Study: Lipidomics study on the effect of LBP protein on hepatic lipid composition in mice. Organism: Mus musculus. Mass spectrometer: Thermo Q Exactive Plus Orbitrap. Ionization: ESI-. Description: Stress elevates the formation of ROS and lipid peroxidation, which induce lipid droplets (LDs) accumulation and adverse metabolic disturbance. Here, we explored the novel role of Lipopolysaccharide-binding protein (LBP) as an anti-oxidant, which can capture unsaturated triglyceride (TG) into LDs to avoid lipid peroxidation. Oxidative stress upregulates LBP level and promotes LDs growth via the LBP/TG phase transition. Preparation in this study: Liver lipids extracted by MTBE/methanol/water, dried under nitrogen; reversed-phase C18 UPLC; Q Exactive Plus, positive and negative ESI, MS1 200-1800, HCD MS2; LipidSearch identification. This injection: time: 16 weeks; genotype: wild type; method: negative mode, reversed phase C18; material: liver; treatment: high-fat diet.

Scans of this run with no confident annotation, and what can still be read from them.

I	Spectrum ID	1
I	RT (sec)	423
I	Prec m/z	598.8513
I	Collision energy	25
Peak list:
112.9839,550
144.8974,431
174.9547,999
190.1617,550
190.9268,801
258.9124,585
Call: Reads as inorganic or metal-containing ion. (p = 0.80)

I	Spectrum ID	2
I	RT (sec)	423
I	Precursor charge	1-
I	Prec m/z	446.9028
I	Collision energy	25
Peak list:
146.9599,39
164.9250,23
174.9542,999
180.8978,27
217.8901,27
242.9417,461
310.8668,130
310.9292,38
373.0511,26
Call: Reads as inorganic or metal-containing ion. (p = 0.80)

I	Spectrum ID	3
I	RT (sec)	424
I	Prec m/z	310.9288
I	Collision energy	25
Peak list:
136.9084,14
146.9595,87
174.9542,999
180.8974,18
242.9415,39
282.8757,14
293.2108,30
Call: Reads as inorganic or metal-containing ion. (p = 0.80)

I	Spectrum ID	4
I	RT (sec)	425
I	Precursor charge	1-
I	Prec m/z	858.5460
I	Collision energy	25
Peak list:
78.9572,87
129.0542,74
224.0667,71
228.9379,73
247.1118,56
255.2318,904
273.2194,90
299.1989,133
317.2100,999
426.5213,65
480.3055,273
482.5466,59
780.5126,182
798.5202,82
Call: Peaks explained: 780.5126 C43H75NO9P-, 480.3055 C23H47NO7P-, 317.2100 C20H29O3-, 299.1989 C20H27O2-, 273.2194 C19H29O-, 255.2318 C16H31O2-. A weak lead: PC 36:4;O2, C44H80NO10P, [M+HCOO]-. (p = 0.61)

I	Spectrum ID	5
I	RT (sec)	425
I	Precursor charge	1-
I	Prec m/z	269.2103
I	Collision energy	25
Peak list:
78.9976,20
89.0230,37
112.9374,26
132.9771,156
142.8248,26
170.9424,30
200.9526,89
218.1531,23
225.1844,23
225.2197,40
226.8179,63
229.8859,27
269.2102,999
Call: Mass differences fit CO2 to 225.2197. Composition C16H29O3-; not identified further. This scan alone may not settle the call.

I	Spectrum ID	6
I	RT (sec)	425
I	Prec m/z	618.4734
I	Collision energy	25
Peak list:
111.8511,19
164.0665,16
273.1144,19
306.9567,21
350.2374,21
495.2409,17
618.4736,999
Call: Ion formula probably C34H68NO6S-. This scan alone may not settle the call.

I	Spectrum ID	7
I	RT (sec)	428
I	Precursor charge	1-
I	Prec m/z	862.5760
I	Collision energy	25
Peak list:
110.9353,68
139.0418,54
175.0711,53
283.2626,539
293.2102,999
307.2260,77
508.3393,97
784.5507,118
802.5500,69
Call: A weak lead: PC 36:2;O2, C44H84NO10P, [M+HCOO]-. (p = 0.52)

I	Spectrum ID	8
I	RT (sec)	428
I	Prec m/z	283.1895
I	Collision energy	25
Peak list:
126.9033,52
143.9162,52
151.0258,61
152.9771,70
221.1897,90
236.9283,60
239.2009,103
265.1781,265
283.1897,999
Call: Mass differences fit H2O to 265.1781. Peaks explained: 265.1781 C16H25O3-, 221.1897 C15H25O-. Ion formula probably C16H27O4-.

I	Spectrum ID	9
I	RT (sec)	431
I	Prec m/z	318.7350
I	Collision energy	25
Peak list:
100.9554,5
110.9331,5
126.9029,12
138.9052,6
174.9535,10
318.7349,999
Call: Reads as inorganic or metal-containing ion. (p = 0.65)

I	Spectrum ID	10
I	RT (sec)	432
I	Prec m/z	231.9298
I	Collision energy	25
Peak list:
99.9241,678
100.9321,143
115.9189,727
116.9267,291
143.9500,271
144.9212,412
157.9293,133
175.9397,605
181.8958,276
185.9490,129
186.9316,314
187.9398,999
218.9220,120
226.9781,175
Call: Reads as inorganic or metal-containing ion. (p = 0.80)

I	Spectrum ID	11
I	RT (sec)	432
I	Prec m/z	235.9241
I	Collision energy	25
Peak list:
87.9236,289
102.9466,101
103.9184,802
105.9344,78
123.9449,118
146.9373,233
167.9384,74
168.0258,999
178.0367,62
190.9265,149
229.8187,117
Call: Reads as inorganic or metal-containing ion. (p = 0.80)

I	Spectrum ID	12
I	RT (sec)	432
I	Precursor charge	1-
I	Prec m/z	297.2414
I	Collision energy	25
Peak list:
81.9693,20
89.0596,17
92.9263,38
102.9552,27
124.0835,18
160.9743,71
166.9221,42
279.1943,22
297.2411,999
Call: Ion formula probably C18H33O3-.

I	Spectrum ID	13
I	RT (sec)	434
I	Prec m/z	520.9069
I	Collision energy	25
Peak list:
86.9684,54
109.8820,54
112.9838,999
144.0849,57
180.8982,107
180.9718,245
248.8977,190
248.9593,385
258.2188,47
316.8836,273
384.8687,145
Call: Reads as inorganic or metal-containing ion. (p = 0.80)

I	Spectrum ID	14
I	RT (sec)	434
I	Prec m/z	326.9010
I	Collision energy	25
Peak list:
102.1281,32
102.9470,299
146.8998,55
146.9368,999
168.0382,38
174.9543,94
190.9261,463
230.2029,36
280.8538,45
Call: Reads as inorganic or metal-containing ion. (p = 0.80)

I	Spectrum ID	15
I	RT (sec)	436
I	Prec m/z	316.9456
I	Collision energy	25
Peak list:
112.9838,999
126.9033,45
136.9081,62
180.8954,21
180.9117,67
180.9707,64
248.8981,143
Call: Reads as inorganic or metal-containing ion. (p = 0.80) The spectrum may be mixed.
